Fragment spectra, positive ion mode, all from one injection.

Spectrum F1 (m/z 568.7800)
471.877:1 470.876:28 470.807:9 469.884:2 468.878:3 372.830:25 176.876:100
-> Reads as inorganic or metal-containing ion. Eluted at 900 s.

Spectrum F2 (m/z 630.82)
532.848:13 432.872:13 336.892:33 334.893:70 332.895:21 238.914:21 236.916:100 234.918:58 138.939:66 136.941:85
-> Reads as inorganic or metal-containing ion. Eluted at 901 s.

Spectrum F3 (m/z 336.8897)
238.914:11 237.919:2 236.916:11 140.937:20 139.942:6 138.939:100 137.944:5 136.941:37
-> Reads as inorganic or metal-containing ion. Eluted at 902 s.

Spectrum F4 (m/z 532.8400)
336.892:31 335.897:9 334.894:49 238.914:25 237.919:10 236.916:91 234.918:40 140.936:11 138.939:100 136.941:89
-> Reads as inorganic or metal-containing ion. Eluted at 902 s.

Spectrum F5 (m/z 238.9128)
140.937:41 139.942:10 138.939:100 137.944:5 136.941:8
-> Reads as inorganic or metal-containing ion. Eluted at 902 s.

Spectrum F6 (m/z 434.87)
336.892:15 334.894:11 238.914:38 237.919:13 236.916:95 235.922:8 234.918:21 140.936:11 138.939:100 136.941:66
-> Reads as inorganic or metal-containing ion. Eluted at 904 s.

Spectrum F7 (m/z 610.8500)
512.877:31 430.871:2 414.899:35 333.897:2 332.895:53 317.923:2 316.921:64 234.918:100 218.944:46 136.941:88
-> Reads as inorganic or metal-containing ion. Eluted at 906 s.

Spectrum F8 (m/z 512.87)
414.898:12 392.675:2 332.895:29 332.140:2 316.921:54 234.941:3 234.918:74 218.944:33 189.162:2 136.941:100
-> Reads as inorganic or metal-containing ion. Eluted at 909 s.

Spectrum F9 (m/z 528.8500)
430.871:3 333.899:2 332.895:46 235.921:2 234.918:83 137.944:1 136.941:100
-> Reads as inorganic or metal-containing ion. Eluted at 910 s.

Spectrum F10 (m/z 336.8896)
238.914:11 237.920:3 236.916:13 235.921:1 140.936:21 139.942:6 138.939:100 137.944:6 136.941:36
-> Reads as inorganic or metal-containing ion. Eluted at 912 s.

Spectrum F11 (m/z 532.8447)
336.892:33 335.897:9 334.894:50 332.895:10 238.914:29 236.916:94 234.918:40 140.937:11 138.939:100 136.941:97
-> Reads as inorganic or metal-containing ion. Eluted at 912 s.

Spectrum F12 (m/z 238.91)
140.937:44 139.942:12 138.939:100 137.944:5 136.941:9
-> Reads as inorganic or metal-containing ion. Eluted at 913 s.

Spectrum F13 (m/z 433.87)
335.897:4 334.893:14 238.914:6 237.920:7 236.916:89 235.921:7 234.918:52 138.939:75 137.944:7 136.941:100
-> Reads as inorganic or metal-containing ion. Eluted at 917 s.

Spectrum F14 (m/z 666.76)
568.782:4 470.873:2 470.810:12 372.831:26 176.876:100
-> Reads as inorganic or metal-containing ion. Eluted at 918 s.

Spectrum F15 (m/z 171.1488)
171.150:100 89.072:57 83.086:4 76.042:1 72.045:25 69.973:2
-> Low-mass fragments fit 89.072 C3H9N2O+, 83.086 C6H11+, 72.045 C3H6NO+. Formula: undetermined. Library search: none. Eluted at 920 s.

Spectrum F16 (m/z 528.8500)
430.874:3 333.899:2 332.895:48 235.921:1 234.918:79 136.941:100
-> Reads as inorganic or metal-containing ion. Eluted at 920 s.

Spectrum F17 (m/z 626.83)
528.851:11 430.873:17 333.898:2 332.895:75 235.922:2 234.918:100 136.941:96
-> Reads as inorganic or metal-containing ion. Eluted at 921 s.

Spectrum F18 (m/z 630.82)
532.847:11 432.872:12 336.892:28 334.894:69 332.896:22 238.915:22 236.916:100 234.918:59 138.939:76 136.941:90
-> Reads as inorganic or metal-containing ion. Eluted at 922 s.

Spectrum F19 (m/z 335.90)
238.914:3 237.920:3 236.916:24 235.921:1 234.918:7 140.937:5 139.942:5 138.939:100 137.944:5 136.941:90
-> Reads as inorganic or metal-containing ion. Eluted at 924 s.

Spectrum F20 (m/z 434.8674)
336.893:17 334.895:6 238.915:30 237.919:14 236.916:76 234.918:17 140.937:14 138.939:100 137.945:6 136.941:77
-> Reads as inorganic or metal-containing ion. Eluted at 926 s.

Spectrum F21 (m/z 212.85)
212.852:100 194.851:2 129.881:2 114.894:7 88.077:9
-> Reads as inorganic or metal-containing ion. Eluted at 928 s.

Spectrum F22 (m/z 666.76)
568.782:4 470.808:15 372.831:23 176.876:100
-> Reads as inorganic or metal-containing ion. Eluted at 928 s.

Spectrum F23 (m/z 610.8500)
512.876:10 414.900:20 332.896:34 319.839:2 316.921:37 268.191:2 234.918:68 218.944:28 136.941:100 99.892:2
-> Reads as inorganic or metal-containing ion. Eluted at 928 s.

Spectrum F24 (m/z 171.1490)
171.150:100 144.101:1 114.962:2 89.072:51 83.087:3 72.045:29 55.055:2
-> Low-mass fragments fit 89.072 C3H9N2O+, 83.087 C6H11+, 72.045 C3H6NO+. Formula: undetermined. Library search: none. Eluted at 931 s.

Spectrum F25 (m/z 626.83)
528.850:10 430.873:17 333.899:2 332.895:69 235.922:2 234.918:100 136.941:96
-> Reads as inorganic or metal-containing ion. Eluted at 931 s.

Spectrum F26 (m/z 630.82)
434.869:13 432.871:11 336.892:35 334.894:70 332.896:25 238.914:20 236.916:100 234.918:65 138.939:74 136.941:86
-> Reads as inorganic or metal-containing ion. Eluted at 933 s.

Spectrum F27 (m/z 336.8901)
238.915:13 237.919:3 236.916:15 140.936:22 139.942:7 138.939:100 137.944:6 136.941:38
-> Reads as inorganic or metal-containing ion. Eluted at 933 s.

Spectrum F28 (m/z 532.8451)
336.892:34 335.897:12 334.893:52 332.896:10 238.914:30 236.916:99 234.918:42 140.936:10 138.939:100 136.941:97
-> Reads as inorganic or metal-containing ion. Eluted at 934 s.

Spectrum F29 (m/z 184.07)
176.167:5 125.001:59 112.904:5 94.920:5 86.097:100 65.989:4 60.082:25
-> Low-mass fragments fit 60.082 C3H10N+. Formula: undetermined. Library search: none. Eluted at 935 s.

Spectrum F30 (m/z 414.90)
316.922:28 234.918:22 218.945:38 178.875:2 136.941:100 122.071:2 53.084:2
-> Reads as inorganic or metal-containing ion. Eluted at 936 s.

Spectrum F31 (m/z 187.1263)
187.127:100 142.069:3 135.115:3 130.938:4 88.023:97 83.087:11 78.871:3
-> Low-mass fragments fit 83.087 C6H11+. Formula: undetermined. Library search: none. Eluted at 937 s.

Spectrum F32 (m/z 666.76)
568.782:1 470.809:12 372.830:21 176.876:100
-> Reads as inorganic or metal-containing ion. Eluted at 939 s.

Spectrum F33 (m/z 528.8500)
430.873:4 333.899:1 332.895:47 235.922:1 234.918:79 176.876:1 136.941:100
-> Reads as inorganic or metal-containing ion. Eluted at 941 s.

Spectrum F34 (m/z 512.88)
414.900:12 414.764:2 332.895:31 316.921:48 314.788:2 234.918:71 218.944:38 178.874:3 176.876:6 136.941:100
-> Reads as inorganic or metal-containing ion. Eluted at 942 s.

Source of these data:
Species: Paenibacillus_sp
Mass spectrometer: Q Exactive
Preparation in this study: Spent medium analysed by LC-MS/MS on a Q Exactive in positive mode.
This injection: method: Q Exactive, positive mode, LC-MS/MS; treatment: bacterial isolate incubation in plant exudates; material: spent medium; strain: URHA0014
Dataset: Avena isolates exudates uptake
